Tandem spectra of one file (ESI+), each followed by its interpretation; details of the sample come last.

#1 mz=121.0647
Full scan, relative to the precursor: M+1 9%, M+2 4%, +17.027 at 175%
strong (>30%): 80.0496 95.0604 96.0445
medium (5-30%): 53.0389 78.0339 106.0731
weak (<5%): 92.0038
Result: Composition C8H9O+; not identified further. A better scan would help confirm this. Some main peaks are unassigned, so the spectrum may be mixed. It comes off at 8.7 min. Collision energy 53.

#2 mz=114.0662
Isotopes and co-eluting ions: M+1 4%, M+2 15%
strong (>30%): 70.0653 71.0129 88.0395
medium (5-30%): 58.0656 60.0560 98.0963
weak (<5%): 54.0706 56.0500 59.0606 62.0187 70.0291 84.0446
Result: Likely formula C4H7N3O ([M+H]+, ion C4H8N3O+). It comes off at 9.2 min. Collision energy 53.

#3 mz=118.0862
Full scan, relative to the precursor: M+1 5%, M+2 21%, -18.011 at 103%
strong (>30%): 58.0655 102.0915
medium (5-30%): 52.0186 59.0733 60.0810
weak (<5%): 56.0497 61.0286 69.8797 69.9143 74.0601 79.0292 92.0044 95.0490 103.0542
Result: Composition C5H12NO2+; not identified further. It comes off at 9.3 min. Collision energy 53.

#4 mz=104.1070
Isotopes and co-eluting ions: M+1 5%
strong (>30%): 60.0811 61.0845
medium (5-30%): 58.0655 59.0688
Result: [M]+ of C5H14NO: Choline, C[N+](C)(C)CCO. Some main peaks are unassigned, so the spectrum may be mixed. It comes off at 8.8 min. Collision energy 53.

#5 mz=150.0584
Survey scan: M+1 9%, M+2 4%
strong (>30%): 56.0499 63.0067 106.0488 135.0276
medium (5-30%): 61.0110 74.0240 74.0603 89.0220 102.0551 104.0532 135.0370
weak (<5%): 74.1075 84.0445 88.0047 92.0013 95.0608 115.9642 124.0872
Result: Composition C5H12NO2S+; not identified further. Some main peaks are unassigned, so the spectrum may be mixed. It comes off at 9.2 min. Collision energy 53.

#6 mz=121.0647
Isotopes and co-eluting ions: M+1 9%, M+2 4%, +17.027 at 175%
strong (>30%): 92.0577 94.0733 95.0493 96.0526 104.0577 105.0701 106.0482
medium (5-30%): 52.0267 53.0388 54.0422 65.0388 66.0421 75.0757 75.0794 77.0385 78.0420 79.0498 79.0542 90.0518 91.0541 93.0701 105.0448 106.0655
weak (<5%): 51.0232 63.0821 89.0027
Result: Composition C8H9O+; not identified further. Some main peaks are unassigned, so the spectrum may be mixed. It comes off at 8.7 min. Collision energy 53.

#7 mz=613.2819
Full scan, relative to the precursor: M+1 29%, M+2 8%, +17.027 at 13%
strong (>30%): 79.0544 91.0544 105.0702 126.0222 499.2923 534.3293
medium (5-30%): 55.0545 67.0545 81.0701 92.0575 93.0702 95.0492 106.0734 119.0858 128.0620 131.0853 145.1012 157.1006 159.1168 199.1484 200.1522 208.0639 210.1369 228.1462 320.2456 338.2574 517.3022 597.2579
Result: Not annotated. It comes off at 9.0 min. Collision energy 53.

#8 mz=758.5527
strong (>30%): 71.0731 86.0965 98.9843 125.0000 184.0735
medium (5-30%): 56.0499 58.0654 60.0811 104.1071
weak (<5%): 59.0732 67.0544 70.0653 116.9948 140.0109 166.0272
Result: Formula candidates: C43H77NNaO8+ (98% of fragment height). It comes off at 8.5 min. Collision energy 53.

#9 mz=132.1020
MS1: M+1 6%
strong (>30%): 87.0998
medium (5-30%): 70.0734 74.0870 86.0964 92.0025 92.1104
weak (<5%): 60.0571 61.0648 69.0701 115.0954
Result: Likely formula C6H13NO2 ([M+H]+, ion C6H14NO2+). Some main peaks are unassigned, so the spectrum may be mixed. It comes off at 8.9 min. Collision energy 53.

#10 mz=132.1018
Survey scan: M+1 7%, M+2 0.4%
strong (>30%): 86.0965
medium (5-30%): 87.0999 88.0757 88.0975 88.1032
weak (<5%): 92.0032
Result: Tentatively Isoleucine, CCC(C)C(N)C(=O)O or a related isomer (C6H13NO2, [M+H]+). Class: Carboxylic acids and derivatives. (p = 0.58). It comes off at 8.6 min. Collision energy 53.
Ranked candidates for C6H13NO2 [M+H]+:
Isoleucine, CCC(C)C(N)C(=O)O, p=0.58
Leucine, CC(C)CC(N)C(=O)O, p=0.07
something else, p=0.35
Peaks:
88.0757: C4H10NO+ (C2H4O lost)
86.0965: C5H12N+ (CH2O2 lost)

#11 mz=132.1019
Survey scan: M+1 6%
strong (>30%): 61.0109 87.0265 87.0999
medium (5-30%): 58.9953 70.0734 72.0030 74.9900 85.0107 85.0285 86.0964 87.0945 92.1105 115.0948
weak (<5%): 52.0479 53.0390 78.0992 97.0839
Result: Likely formula C6H13NO2 ([M+H]+, ion C6H14NO2+). Some main peaks are unassigned, so the spectrum may be mixed. It comes off at 9.3 min. Collision energy 53.

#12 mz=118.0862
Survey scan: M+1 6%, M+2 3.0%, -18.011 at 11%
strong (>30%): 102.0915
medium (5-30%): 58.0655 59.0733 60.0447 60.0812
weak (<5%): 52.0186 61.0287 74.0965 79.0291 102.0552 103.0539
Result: Composition C5H12NO2+; not identified further. It comes off at 9.5 min. Collision energy 53.

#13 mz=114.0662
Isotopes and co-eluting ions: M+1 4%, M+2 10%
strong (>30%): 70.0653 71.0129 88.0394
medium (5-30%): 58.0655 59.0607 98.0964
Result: Likely formula C4H7N3O ([M+H]+, ion C4H8N3O+). It comes off at 8.7 min. Collision energy 53.

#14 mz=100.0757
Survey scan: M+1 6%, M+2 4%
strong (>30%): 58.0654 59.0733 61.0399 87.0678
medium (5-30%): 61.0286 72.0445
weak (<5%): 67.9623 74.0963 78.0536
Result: Composition C5H10NO+; not identified further. (p = 0.99). It comes off at 9.4 min. Collision energy 53.
Peaks:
72.0445: C3H6NO+ (C2H4 lost)
58.0654: C3H8N+ (C2H2O lost)

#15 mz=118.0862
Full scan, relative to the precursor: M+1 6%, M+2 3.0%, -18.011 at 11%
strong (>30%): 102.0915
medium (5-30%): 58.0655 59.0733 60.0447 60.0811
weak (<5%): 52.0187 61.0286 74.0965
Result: Composition C5H12NO2+; not identified further. It comes off at 9.5 min. Collision energy 53.

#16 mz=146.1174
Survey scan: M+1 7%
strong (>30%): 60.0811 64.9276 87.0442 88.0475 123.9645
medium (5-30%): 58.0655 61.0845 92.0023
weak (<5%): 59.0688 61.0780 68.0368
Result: Composition C7H16NO2+; not identified further. Some main peaks are unassigned, so the spectrum may be mixed. It comes off at 8.8 min. Collision energy 53.

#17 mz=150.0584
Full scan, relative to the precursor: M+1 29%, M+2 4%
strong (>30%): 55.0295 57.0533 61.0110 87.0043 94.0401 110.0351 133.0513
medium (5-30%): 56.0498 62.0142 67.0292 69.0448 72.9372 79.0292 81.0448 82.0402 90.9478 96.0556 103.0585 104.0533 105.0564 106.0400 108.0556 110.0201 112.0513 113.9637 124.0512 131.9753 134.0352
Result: Not annotated. It comes off at 9.3 min. Collision energy 53.

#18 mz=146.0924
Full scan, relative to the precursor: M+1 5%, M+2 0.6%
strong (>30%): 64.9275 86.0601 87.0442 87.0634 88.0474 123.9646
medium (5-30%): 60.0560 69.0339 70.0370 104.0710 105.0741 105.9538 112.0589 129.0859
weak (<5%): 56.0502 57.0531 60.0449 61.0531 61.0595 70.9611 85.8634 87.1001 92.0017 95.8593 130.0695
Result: Likely formula C5H11N3O2 ([M+H]+, ion C5H12N3O2+). Some main peaks are unassigned, so the spectrum may be mixed. It comes off at 9.5 min. Collision energy 53.

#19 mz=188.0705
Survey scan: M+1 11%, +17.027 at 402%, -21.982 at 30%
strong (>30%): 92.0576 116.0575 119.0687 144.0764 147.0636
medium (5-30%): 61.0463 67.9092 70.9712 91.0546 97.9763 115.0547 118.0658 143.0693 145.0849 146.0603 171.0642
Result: Composition C11H10NO2+; not identified further. Some main peaks are unassigned, so the spectrum may be mixed. It comes off at 8.9 min. Collision energy 53.

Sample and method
Mass spectrometer: Thermo Q Exactive Orbitrap
Study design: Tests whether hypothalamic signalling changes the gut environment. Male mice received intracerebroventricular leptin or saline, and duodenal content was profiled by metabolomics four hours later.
Run type: pooled QC
Sample: chromatography: HILIC; Merck SeQuant ZIC-HILIC (150 x 2.1 mm, 5 µm); treatment group: Quality Control; material: Duodenum
Dataset: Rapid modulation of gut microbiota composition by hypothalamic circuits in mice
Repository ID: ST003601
